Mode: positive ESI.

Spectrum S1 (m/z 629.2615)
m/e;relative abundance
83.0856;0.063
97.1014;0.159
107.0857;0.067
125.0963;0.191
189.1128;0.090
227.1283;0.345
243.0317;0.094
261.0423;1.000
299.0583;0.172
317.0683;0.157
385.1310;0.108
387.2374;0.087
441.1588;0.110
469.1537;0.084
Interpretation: Low-mass fragments fit 125.0963 C8H13O+, 107.0857 C8H11+, 97.1014 C7H13+, 83.0856 C6H11+. Observed at 5.5 min.

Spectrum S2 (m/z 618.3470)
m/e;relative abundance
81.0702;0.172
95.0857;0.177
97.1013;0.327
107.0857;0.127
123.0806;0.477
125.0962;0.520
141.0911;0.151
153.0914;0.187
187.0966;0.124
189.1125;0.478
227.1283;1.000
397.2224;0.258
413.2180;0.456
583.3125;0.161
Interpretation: Precursor loses H2O + NH3 to 583.3125. Low-mass fragments fit 141.0911 C8H13O2+, 125.0962 C8H13O+, 123.0806 C8H11O+, 107.0857 C8H11+, 97.1013 C7H13+, 95.0857 C7H11+, 81.0702 C6H9+. Candidate ion formulas, none certain: C30H52NO12+ (100% of fragment height). Observed at 5.5 min.

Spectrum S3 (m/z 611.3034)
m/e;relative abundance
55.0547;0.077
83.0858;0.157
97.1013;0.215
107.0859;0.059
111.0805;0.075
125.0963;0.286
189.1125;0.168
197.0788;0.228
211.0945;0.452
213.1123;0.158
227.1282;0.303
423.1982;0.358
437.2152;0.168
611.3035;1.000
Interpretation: Ion formula probably C29H48NaO12+. Observed at 5.4 min.
Fragment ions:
- 55.0547 C4H7+
- 83.0858 C6H11+
- 97.1013 C7H13+
- 107.0859 C8H11+
- 111.0805 C7H11O+
- 125.0963 C8H13O+
- 189.1125 C9H17O4+
- 197.0788 C8H14NaO4+
- 211.0945 C9H16NaO4+
- 213.1123 C11H17O4+
- 227.1282 C12H19O4+
- 423.1982 C20H32NaO8+ loss of C9H16O4
- 437.2152 C21H34NaO8+ loss of C8H14O4
- 611.3035 C29H48NaO12+ precursor

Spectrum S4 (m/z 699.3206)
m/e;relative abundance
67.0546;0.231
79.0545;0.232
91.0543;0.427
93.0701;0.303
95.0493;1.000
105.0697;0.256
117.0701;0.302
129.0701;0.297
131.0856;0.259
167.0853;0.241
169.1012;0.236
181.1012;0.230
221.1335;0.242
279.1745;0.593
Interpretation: Ion formula probably C34H51O15+. Estimated probability 0.78. Observed at 5.4 min.
Fragment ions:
- 67.0546 C5H7+
- 79.0545 C6H7+
- 91.0543 C7H7+
- 93.0701 C7H9+
- 95.0493 C6H7O+
- 105.0697 C8H9+
- 117.0701 C9H9+
- 129.0701 C10H9+
- 131.0856 C10H11+
- 167.0853 C13H11+
- 169.1012 C13H13+
- 181.1012 C14H13+
- 221.1335 C17H17+
- 279.1745 C20H23O+

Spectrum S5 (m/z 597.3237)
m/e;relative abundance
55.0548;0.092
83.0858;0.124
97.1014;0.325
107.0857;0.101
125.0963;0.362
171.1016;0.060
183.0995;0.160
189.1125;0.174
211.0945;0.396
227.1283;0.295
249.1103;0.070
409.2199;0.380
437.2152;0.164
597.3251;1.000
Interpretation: Ion formula probably C29H50NaO11+. Observed at 5.5 min.
Fragment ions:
- 55.0548 C4H7+
- 83.0858 C6H11+
- 97.1014 C7H13+
- 107.0857 C8H11+
- 125.0963 C8H13O+
- 171.1016 C9H15O3+
- 183.0995 C8H16NaO3+
- 189.1125 C9H17O4+
- 211.0945 C9H16NaO4+
- 227.1283 C12H19O4+
- 249.1103 C12H18NaO4+
- 409.2199 C20H34NaO7+ loss of C9H16O4
- 437.2152 C21H34NaO8+ loss of C8H16O3
- 597.3251 C29H50NaO11+ precursor

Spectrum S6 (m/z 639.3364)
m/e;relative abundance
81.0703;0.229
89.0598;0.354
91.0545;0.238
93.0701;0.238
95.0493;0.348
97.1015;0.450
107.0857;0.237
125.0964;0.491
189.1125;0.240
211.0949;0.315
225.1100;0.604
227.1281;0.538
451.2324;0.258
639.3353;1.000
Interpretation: Low-mass fragments fit 125.0964 C8H13O+, 107.0857 C8H11+, 97.1015 C7H13+, 95.0493 C6H7O+, 93.0701 C7H9+, 91.0545 C7H7+, 89.0598 C4H9O2+, 81.0703 C6H9+. Candidate ion formulas, none certain: C31H52NaO12+ (100% of fragment height). Observed at 5.5 min.

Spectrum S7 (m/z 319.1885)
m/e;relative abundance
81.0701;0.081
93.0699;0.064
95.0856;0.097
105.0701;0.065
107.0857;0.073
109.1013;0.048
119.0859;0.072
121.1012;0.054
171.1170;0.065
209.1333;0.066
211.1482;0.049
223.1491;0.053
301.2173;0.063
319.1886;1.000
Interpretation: Ion formula probably C17H28NaO4+. Estimated probability 0.50. Observed at 5.4 min.
Fragment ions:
- 81.0701 C6H9+
- 93.0699 C7H9+
- 95.0856 C7H11+
- 105.0701 C8H9+
- 107.0857 C8H11+
- 109.1013 C8H13+
- 119.0859 C9H11+
- 121.1012 C9H13+ loss of C8H15NaO4
- 171.1170 C13H15+ loss of C4H13NaO4
- 209.1333 C16H17+ loss of CH11NaO4
- 211.1482 C16H19+ loss of CH9NaO4
- 223.1491 C17H19+ loss of H9NaO4
- 319.1886 C17H28NaO4+ precursor

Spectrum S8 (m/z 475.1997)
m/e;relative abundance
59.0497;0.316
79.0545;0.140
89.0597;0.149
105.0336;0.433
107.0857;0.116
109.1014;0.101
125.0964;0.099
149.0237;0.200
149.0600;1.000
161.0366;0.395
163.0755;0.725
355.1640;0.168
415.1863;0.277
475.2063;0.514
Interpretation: Low-mass fragments fit 125.0964 C8H13O+, 109.1014 C8H13+, 107.0857 C8H11+, 89.0597 C4H9O2+, 79.0545 C6H7+, 59.0497 C3H7O+. Observed at 5.4 min.

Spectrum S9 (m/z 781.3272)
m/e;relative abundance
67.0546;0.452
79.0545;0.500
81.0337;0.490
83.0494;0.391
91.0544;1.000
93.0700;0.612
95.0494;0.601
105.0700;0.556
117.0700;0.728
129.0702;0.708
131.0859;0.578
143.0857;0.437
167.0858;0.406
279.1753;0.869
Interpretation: Ion formula probably C36H54NaO17+. Another ion of the same compound would help confirm this. Estimated probability 0.67. Observed at 5.4 min.
Fragment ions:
- 67.0546 C5H7+
- 79.0545 C6H7+
- 81.0337 C5H5O+
- 83.0494 C5H7O+
- 91.0544 C7H7+
- 93.0700 C7H9+
- 95.0494 C6H7O+
- 105.0700 C8H9+
- 117.0700 C9H9+
- 129.0702 C10H9+
- 131.0859 C10H11+
- 143.0857 C11H11+
- 167.0858 C13H11+
- 279.1753 C20H23O+

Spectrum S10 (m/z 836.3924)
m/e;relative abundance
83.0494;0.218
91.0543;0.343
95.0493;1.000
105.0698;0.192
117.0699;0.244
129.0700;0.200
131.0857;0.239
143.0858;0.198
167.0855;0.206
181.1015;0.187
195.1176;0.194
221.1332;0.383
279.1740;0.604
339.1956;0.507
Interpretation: Low-mass fragments fit 143.0858 C11H11+, 131.0857 C10H11+, 129.0700 C10H9+, 117.0699 C9H9+, 105.0698 C8H9+, 95.0493 C6H7O+, 91.0543 C7H7+, 83.0494 C5H7O+. Observed at 5.4 min.

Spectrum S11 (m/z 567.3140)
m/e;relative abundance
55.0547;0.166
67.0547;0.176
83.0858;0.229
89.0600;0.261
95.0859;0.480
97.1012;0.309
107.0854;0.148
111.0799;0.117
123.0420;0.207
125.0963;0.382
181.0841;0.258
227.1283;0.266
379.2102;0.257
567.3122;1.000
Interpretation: Low-mass fragments fit 125.0963 C8H13O+, 107.0854 C8H11+, 97.1012 C7H13+, 95.0859 C7H11+, 89.0600 C4H9O2+, 83.0858 C6H11+, 67.0547 C5H7+, 55.0547 C4H7+. Candidate ion formulas, none certain: C28H48NaO10+ (100% of fragment height). Observed at 5.5 min.

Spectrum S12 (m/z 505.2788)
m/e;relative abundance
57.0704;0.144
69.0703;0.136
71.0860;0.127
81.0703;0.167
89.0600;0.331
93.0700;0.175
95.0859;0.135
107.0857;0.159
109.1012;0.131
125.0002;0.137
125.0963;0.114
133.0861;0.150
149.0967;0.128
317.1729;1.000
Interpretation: C26H42NaO8+; most likely C26H42O8 as [M+Na]+. No structure assigned. A better scan would help confirm this. Estimated probability 0.86. Observed at 5.5 min.
Fragment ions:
- 57.0704 C4H9+
- 69.0703 C5H9+
- 71.0860 C5H11+
- 81.0703 C6H9+
- 89.0600 C4H9O2+
- 93.0700 C7H9+
- 95.0859 C7H11+
- 107.0857 C8H11+
- 109.1012 C8H13+
- 125.0963 C8H13O+
- 133.0861 C6H13O3+
- 149.0967 C10H13O+
- 317.1729 C17H26NaO4+ loss of C9H16O4

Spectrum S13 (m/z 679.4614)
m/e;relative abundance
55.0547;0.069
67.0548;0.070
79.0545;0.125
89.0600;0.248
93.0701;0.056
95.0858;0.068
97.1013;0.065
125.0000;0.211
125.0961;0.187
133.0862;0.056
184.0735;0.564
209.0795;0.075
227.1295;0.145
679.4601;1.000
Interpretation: Low-mass fragments fit 133.0862 C6H13O3+, 125.0961 C8H13O+, 97.1013 C7H13+, 95.0858 C7H11+, 93.0701 C7H9+, 89.0600 C4H9O2+, 79.0545 C6H7+, 67.0548 C5H7+, 55.0547 C4H7+. Observed at 5.5 min.

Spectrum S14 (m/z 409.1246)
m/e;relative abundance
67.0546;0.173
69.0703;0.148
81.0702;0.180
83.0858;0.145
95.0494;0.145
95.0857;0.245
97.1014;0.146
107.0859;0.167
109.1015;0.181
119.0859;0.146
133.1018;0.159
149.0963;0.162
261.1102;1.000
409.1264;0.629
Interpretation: C21H22NaO7+; most likely C21H22O7 as [M+Na]+. No structure assigned. Estimated probability 0.84. Observed at 5.5 min.
Fragment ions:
- 67.0546 C5H7+
- 69.0703 C5H9+
- 81.0702 C6H9+
- 83.0858 C6H11+
- 95.0494 C6H7O+
- 95.0857 C7H11+
- 97.1014 C7H13+
- 107.0859 C8H11+
- 109.1015 C8H13+
- 119.0859 C9H11+
- 133.1018 C10H13+
- 149.0963 C10H13O+
- 261.1102 C13H18NaO4+ loss of C8H4O3
- 409.1264 C21H22NaO7+ precursor

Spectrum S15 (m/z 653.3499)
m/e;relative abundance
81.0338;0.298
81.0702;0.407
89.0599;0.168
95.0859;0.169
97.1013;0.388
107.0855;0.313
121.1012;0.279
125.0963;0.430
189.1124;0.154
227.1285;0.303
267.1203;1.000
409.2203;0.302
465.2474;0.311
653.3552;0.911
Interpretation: Ion formula probably C32H54NaO12+. Estimated probability 0.59. Observed at 5.5 min.
Fragment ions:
- 81.0338 C5H5O+
- 81.0702 C6H9+
- 89.0599 C4H9O2+
- 95.0859 C7H11+
- 97.1013 C7H13+
- 107.0855 C8H11+
- 121.1012 C9H13+
- 125.0963 C8H13O+
- 189.1124 C9H17O4+
- 227.1285 C12H19O4+
- 267.1203 C12H20NaO5+
- 409.2203 C20H34NaO7+
- 653.3552 C32H54NaO12+ precursor

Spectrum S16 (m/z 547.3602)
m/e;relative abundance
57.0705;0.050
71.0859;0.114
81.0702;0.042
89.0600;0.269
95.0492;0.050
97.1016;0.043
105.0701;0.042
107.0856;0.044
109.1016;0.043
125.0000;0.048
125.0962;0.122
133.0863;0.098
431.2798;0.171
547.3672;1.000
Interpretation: Low-mass fragments fit 133.0863 C6H13O3+, 125.0962 C8H13O+, 109.1016 C8H13+, 107.0856 C8H11+, 105.0701 C8H9+, 97.1016 C7H13+, 95.0492 C6H7O+, 89.0600 C4H9O2+, 81.0702 C6H9+, 71.0859 C5H11+, 57.0705 C4H9+. Candidate ion formulas, none certain: C27H51N2O9+ (96% of fragment height). Observed at 5.5 min.

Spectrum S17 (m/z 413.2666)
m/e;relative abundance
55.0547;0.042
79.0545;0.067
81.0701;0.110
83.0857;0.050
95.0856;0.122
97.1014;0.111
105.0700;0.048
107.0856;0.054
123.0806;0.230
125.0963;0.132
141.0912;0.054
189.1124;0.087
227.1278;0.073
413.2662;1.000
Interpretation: Likely 12-Ketolithocholic acid, CC(CCC(=O)O)C1CCC2C3CCC4CC(O)CCC4(C)C3CC(=O)C12C or a close isomer (C24H38O4, [M+Na]+). Another ion of the same compound would help confirm this. Estimated probability 0.72. Observed at 5.4 min.
Fragment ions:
- 55.0547 C4H7+
- 79.0545 C6H7+
- 81.0701 C6H9+
- 83.0857 C6H11+
- 95.0856 C7H11+
- 97.1014 C7H13+
- 105.0700 C8H9+
- 107.0856 C8H11+
- 123.0806 C8H11O+
- 125.0963 C8H13O+
- 141.0912 C8H13O2+
- 189.1124 C9H17O4+
- 227.1278 C12H19O4+ loss of C12H19Na
- 413.2662 C24H38NaO4+ precursor

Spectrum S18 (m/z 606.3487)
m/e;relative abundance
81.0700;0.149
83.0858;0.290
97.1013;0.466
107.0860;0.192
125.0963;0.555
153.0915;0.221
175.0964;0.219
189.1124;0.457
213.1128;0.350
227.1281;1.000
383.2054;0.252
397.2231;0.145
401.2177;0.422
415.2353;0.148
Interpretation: Ion formula probably C29H52NO12+. Observed at 5.4 min.
Fragment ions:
- 81.0700 C6H9+
- 83.0858 C6H11+
- 97.1013 C7H13+
- 107.0860 C8H11+
- 125.0963 C8H13O+
- 153.0915 C9H13O2+
- 175.0964 C8H15O4+
- 189.1124 C9H17O4+
- 213.1128 C11H17O4+
- 227.1281 C12H19O4+
- 383.2054 C20H31O7+
- 397.2231 C21H33O7+
- 401.2177 C20H33O8+

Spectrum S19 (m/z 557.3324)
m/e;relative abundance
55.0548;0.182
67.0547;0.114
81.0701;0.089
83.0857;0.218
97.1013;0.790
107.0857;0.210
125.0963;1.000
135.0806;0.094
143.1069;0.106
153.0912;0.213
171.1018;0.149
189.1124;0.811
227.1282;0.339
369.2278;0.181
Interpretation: Ion formula probably C29H49O10+. A better scan would help confirm this. Estimated probability 0.89. Observed at 5.5 min.
Fragment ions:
- 55.0548 C4H7+
- 67.0547 C5H7+
- 81.0701 C6H9+
- 83.0857 C6H11+
- 97.1013 C7H13+
- 107.0857 C8H11+
- 125.0963 C8H13O+
- 135.0806 C9H11O+
- 143.1069 C8H15O2+
- 153.0912 C9H13O2+
- 171.1018 C9H15O3+
- 189.1124 C9H17O4+
- 227.1282 C12H19O4+
- 369.2278 C20H33O6+ loss of C9H16O4

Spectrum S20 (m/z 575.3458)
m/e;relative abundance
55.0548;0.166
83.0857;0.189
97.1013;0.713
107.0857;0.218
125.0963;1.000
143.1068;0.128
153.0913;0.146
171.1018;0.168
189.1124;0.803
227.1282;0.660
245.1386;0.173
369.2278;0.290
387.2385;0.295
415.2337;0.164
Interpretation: Ion formula probably C29H51O11+. Observed at 5.5 min.
Fragment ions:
- 55.0548 C4H7+
- 83.0857 C6H11+
- 97.1013 C7H13+
- 107.0857 C8H11+
- 125.0963 C8H13O+
- 143.1068 C8H15O2+
- 153.0913 C9H13O2+
- 171.1018 C9H15O3+
- 189.1124 C9H17O4+
- 227.1282 C12H19O4+
- 245.1386 C12H21O5+
- 369.2278 C20H33O6+
- 387.2385 C20H35O7+ loss of C9H16O4
- 415.2337 C21H35O8+ loss of C8H16O3

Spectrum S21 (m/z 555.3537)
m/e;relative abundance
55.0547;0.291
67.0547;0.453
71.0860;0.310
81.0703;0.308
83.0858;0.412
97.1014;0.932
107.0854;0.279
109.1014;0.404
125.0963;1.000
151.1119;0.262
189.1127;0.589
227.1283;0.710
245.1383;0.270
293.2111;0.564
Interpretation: Ion formula probably C30H51O9+. Estimated probability 0.78. Observed at 5.5 min.
Fragment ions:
- 55.0547 C4H7+
- 67.0547 C5H7+
- 71.0860 C5H11+
- 81.0703 C6H9+
- 83.0858 C6H11+
- 97.1014 C7H13+
- 107.0854 C8H11+
- 109.1014 C8H13+
- 125.0963 C8H13O+
- 151.1119 C10H15O+
- 189.1127 C9H17O4+
- 227.1283 C12H19O4+
- 245.1383 C12H21O5+
- 293.2111 C18H29O3+

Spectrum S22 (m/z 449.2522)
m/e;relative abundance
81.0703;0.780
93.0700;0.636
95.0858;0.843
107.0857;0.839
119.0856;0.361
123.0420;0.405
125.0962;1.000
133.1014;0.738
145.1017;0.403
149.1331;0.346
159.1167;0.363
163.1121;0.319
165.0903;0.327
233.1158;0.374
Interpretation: Ion formula probably C25H37O7+. A better scan would help confirm this. Estimated probability 0.74. Observed at 5.5 min.
Fragment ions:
- 81.0703 C6H9+
- 93.0700 C7H9+
- 95.0858 C7H11+
- 107.0857 C8H11+
- 119.0856 C9H11+
- 125.0962 C8H13O+
- 133.1014 C10H13+
- 145.1017 C11H13+
- 149.1331 C11H17+
- 159.1167 C12H15+
- 163.1121 C11H15O+
- 165.0903 C10H13O2+

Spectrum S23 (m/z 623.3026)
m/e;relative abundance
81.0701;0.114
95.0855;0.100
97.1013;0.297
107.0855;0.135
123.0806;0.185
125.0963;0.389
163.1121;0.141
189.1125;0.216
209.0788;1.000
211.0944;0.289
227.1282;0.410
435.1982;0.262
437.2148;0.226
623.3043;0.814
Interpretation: Ion formula probably C30H48NaO12+. Estimated probability 0.58. Observed at 5.4 min.
Fragment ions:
- 81.0701 C6H9+
- 95.0855 C7H11+
- 97.1013 C7H13+
- 107.0855 C8H11+
- 123.0806 C8H11O+
- 125.0963 C8H13O+
- 163.1121 C11H15O+
- 189.1125 C9H17O4+
- 209.0788 C9H14NaO4+
- 211.0944 C9H16NaO4+
- 227.1282 C12H19O4+
- 435.1982 C21H32NaO8+ loss of C9H16O4
- 437.2148 C21H34NaO8+ loss of C9H14O4
- 623.3043 C30H48NaO12+ precursor

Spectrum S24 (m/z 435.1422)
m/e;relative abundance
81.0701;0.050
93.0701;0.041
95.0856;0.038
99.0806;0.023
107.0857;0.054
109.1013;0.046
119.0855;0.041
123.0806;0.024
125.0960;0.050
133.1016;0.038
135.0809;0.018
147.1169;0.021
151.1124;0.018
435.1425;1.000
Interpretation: Low-mass fragments fit 151.1124 C10H15O+, 147.1169 C11H15+, 135.0809 C9H11O+, 133.1016 C10H13+, 123.0806 C8H11O+, 119.0855 C9H11+, 109.1013 C8H13+, 107.0857 C8H11+, 99.0806 C6H11O+, 95.0856 C7H11+, 93.0701 C7H9+, 81.0701 C6H9+. Observed at 5.4 min.

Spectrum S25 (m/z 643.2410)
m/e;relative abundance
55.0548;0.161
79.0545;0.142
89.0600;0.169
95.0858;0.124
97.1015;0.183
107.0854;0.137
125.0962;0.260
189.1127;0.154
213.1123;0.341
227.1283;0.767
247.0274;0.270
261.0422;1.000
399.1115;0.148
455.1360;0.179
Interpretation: Candidate ion formulas, none certain: C30H43O13S+ (100% of fragment height). The first would be C30H42O13S as [M+H]+. If C30H43O13S+: fragment formulas: 455.1360 C21H27O9S+, 399.1115 C18H23O8S+, 261.0422 C10H13O6S+, 247.0274 C9H11O6S+, 227.1283 C12H19O4+, 213.1123 C11H17O4+, 189.1127 C9H17O4+, 125.0962 C8H13O+, 107.0854 C8H11+, 97.1015 C7H13+, 95.0858 C7H11+, 89.0600 C4H9O2+, 79.0545 C6H7+, 55.0548 C4H7+. Observed at 5.4 min.

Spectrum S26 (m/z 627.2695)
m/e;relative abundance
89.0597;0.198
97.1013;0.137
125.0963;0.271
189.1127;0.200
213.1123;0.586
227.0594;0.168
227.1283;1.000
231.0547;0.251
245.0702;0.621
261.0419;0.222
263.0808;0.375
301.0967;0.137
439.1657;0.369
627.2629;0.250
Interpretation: Ion formula probably C36H39N2O8+. A better scan would help confirm this. Estimated probability 0.90. Observed at 5.4 min.
Fragment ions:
- 97.1013 C7H13+
- 125.0963 C8H13O+
- 189.1127 C9H17O4+
- 213.1123 C11H17O4+
- 227.1283 C12H19O4+
- 263.0808 C16H11N2O2+
- 301.0967 C19H13N2O2+
- 439.1657 C27H23N2O4+ loss of C9H16O4
Chance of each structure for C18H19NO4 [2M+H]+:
- Coumarin 314, CCOC(=O)c1cc2cc3c4c(c2oc1=O)CCCN4CCC3: 30%
- other: 70%

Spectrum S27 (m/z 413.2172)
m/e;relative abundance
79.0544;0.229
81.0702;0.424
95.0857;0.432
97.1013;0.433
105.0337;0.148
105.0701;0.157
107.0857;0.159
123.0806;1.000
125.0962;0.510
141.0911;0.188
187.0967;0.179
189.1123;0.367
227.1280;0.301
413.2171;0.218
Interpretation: Candidate ion formulas, none certain: C21H33O8+ (100% of fragment height). The first would be C21H32O8 as [M+H]+. If C21H33O8+: fragment formulas: 227.1280 C12H19O4+, 189.1123 C9H17O4+, 187.0967 C9H15O4+, 141.0911 C8H13O2+, 125.0962 C8H13O+, 123.0806 C8H11O+, 107.0857 C8H11+, 105.0701 C8H9+, 105.0337 C7H5O+, 97.1013 C7H13+, 95.0857 C7H11+, 81.0702 C6H9+, 79.0544 C6H7+. Observed at 5.5 min.

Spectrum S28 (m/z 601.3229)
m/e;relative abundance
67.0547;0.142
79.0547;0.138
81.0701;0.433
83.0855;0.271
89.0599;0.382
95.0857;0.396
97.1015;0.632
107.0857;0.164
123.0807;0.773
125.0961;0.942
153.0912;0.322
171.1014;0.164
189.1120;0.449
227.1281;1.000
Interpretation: C30H49O12+; most likely C30H48O12 as [M+H]+. No structure assigned. A better scan would help confirm this. Estimated probability 0.84. Observed at 5.5 min.
Fragment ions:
- 67.0547 C5H7+
- 79.0547 C6H7+
- 81.0701 C6H9+
- 83.0855 C6H11+
- 89.0599 C4H9O2+
- 95.0857 C7H11+
- 97.1015 C7H13+
- 107.0857 C8H11+
- 123.0807 C8H11O+
- 125.0961 C8H13O+
- 153.0912 C9H13O2+
- 171.1014 C9H15O3+
- 189.1120 C9H17O4+
- 227.1281 C12H19O4+

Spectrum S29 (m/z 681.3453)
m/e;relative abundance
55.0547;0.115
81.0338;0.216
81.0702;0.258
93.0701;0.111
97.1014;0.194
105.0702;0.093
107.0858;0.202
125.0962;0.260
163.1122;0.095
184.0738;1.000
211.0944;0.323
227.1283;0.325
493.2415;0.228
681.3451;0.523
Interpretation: Low-mass fragments fit 163.1122 C11H15O+, 125.0962 C8H13O+, 107.0858 C8H11+, 105.0702 C8H9+, 97.1014 C7H13+, 93.0701 C7H9+, 81.0702 C6H9+, 81.0338 C5H5O+, 55.0547 C4H7+. Candidate ion formulas, none certain: C33H54NaO13+ (100% of fragment height). Observed at 5.4 min.

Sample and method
Organism: Homo sapiens
MS platform: Q Exactive
Study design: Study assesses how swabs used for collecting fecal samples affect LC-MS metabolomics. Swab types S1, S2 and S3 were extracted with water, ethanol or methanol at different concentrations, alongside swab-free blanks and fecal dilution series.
Method: C18 RP-UHPLC Q Exactive positive
Extract: 90% ethanol
Material: feces
Swab type: S2
Title: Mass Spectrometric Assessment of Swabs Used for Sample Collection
